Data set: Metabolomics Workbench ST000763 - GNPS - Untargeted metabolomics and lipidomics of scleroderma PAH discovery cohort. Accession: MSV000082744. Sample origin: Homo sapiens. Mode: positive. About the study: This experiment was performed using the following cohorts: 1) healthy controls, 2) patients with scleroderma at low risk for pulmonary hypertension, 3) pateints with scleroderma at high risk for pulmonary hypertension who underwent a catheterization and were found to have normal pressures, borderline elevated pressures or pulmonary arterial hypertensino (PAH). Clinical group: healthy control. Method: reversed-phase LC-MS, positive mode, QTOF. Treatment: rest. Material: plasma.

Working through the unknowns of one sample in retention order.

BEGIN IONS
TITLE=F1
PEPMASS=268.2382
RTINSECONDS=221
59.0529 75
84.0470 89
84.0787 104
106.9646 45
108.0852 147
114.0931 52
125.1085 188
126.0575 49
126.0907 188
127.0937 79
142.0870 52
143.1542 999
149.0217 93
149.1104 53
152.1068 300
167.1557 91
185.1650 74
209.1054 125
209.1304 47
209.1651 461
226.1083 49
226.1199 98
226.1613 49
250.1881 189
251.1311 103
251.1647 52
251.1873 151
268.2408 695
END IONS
Losses from the precursor: C3H9N to 209.1651. By mass alone: 143.1542 C8H19N2+. Candidate ion formulas, none certain: C15H30N3O+ 0.13. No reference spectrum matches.

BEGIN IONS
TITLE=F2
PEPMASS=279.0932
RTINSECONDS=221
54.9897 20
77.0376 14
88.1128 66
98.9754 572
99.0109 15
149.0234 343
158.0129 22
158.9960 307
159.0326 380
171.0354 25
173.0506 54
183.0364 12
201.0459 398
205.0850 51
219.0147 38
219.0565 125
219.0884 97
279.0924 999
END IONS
Composition C18H16OP+; not identified further. Much of the strong signal is not assigned to this ion.

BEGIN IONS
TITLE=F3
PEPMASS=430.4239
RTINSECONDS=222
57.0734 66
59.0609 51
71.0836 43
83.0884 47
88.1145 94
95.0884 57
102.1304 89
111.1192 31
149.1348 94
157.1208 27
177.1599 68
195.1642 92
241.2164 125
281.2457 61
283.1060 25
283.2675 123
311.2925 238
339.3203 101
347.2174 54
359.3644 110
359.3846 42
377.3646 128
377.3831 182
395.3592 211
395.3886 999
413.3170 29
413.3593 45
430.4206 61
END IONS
Composition C26H56NO3+; not identified further. This scan alone may not settle the call.

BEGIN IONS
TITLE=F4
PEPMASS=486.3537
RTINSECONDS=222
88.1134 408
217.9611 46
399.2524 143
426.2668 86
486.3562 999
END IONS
Ion formula probably C28H49NNaO4+. Another ion of the same compound would help confirm this.

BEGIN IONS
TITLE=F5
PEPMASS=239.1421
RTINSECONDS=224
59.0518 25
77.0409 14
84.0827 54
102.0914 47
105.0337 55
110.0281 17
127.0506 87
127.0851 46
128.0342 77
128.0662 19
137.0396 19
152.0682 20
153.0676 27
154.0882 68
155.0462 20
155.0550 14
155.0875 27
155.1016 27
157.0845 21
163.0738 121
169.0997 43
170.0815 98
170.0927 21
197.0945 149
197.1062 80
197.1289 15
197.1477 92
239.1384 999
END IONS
Losses from the precursor: C3H6 to 197.0945. No formula scored well. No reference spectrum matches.

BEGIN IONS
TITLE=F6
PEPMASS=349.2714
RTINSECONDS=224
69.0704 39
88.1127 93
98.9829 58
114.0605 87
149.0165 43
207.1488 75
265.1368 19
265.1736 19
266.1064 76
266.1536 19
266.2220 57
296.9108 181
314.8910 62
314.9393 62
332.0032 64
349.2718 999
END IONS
By mass alone: 88.1127 C5H14N+, 69.0704 C5H9+. No formula scored well. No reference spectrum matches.

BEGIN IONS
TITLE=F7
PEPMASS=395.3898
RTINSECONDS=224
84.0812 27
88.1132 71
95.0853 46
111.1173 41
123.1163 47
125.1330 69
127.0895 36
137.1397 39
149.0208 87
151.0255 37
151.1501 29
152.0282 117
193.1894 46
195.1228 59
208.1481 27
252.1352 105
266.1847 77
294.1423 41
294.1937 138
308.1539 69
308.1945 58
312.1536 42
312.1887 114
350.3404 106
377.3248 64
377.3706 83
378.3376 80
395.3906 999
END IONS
By mass alone: 125.1330 C9H17+, 123.1163 C9H15+, 111.1173 C8H15+, 95.0853 C7H11+, 84.0812 C5H10N+. No formula scored well. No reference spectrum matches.

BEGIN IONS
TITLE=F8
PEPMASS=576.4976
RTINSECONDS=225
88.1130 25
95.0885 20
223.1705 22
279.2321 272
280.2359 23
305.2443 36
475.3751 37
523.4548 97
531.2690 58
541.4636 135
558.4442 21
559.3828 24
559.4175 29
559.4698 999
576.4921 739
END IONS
Losses from the precursor: NH3 to 559.4698, H2O + NH3 to 541.4636. Candidate ion formulas, none certain: C36H66NO4+ 0.91. Top candidate: [M+NH4]+ of C36H62O4. Under C36H66NO4+: main product ions: 559.4698 C36H63O4+, 541.4636 C36H61O3+, 523.4548 C36H59O2+, 279.2321 C18H31O2+. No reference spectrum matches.

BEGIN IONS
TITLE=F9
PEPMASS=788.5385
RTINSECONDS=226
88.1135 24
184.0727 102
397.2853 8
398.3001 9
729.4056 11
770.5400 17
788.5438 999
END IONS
Ion formula probably C42H79NO10P+. This scan alone may not settle the call. Estimated probability 0.70.
Peak formulas, by exact mass: 788.5438: precursor; 397.2853: C23H42O3P+; 184.0727: C5H15NO4P+

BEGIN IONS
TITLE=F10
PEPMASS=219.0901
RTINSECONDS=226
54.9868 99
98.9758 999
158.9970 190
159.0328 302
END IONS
Reads as metal adduct ion. Estimated probability 0.71.

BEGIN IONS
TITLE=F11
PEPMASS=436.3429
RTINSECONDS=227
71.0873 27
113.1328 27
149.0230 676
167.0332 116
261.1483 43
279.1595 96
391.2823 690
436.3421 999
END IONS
Likely formula C26H42O4 ([M+NH4]+, ion C26H46NO4+). Likely class: Benzene and substituted derivatives. Estimated probability 0.94.
Peak formulas, by exact mass: 436.3421: precursor; 279.1595: C16H23O4+; 167.0332: C8H7O4+; 149.0230: C8H5O3+

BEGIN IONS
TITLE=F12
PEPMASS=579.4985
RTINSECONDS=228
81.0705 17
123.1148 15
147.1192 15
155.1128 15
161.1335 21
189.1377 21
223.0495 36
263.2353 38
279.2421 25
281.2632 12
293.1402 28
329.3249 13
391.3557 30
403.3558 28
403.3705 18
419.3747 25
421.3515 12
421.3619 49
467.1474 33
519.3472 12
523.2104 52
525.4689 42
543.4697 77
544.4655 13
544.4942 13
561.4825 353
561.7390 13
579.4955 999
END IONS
Ion formula probably C36H67O5+.

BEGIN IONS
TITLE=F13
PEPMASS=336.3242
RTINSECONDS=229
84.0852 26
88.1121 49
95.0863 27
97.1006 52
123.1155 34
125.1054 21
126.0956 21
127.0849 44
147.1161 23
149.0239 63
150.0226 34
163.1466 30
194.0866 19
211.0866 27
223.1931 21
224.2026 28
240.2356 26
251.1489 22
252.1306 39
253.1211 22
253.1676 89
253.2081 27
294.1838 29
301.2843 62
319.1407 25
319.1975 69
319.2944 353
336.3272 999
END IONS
Composition C22H42NO+; not identified further. This scan alone may not settle the call.

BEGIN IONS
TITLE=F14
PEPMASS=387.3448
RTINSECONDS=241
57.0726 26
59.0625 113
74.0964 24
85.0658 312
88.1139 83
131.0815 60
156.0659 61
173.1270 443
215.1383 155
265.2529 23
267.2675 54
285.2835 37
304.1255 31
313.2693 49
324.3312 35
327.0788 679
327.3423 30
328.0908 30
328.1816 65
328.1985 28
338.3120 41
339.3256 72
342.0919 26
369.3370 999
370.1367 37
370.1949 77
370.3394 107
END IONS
By mass alone: 131.0815 C5H11N2O2+, 85.0658 C5H9O+. No formula scored well. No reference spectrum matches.

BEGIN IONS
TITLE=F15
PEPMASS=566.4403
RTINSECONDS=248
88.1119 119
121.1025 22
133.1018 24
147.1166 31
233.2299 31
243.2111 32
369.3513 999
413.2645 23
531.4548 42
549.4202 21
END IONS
Tentatively cholesteryl galactoside, CC(C)CCCC(C)C1CCC2C3CC=C4CC(OC5OC(CO)C(O)C(O)C5O)CCC4(C)C3CCC12C or a related isomer (C33H56O6, [M+NH4]+). Likely class: Steroids and steroid derivatives. Estimated probability 0.64.
Chance of each structure for C33H56O6 [M+NH4]+: cholesteryl galactoside, CC(C)CCCC(C)C1CCC2C3CC=C4CC(OC5OC(CO)C(O)C(O)C5O)CCC4(C)C3CCC12C (64%); other (36%)
Peak formulas, by exact mass: 369.3513: C27H45+

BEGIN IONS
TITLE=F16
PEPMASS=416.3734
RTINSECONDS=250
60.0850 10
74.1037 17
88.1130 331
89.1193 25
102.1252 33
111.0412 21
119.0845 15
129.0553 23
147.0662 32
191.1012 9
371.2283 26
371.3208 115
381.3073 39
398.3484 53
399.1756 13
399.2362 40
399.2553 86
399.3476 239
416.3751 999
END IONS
Composition C24H50NO4+; not identified further. Likely class: Fatty Acyls. This scan alone may not settle the call. Estimated probability 0.90.
Peak formulas, by exact mass: 416.3751: precursor; 399.3476: C24H47O4+; 147.0662: C6H11O4+; 129.0553: C6H9O3+

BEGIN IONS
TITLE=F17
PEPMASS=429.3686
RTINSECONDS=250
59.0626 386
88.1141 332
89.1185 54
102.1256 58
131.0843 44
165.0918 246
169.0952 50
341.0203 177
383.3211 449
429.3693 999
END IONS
Composition C24H49N2O4+; not identified further. Another ion of the same compound would help confirm this.

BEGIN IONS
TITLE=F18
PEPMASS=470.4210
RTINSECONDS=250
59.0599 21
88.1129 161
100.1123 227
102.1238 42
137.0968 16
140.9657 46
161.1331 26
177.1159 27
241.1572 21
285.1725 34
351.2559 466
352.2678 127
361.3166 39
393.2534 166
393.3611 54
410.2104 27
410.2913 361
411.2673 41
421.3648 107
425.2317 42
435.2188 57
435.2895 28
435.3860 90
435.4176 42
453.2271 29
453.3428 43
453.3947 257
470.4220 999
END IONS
Ion formula probably C28H56NO4+. This scan alone may not settle the call.

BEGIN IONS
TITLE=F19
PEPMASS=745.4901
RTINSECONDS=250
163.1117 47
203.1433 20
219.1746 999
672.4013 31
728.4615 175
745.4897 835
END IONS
[M+NH4]+ of C44H61N3O6; best candidate, uncertain: CC(C)(C)c1cc(Cn2c(=O)n(Cc3cc(C(C)(C)C)c(O)c(C(C)(C)C)c3)c(=O)n(Cc3cc(C(C)(C)C)c(O)c(C(C)(C)C)c3)c2=O)ccc1O. Likely class: Benzene and substituted derivatives. Estimated probability 0.67.
Chance of each structure for C44H61N3O6 [M+NH4]+: CC(C)(C)c1cc(Cn2c(=O)n(Cc3cc(C(C)(C)C)c(O)c(C(C)(C)C)c3)c(=O)n(Cc3cc(C(C)(C)C)c(O)c(C(C)(C)C)c3)c2=O)ccc1O (67%); other (33%)
Peak formulas, by exact mass: 745.4897: precursor; 728.4615: C44H62N3O6+; 219.1746: C15H23O+; 163.1117: C11H15O+
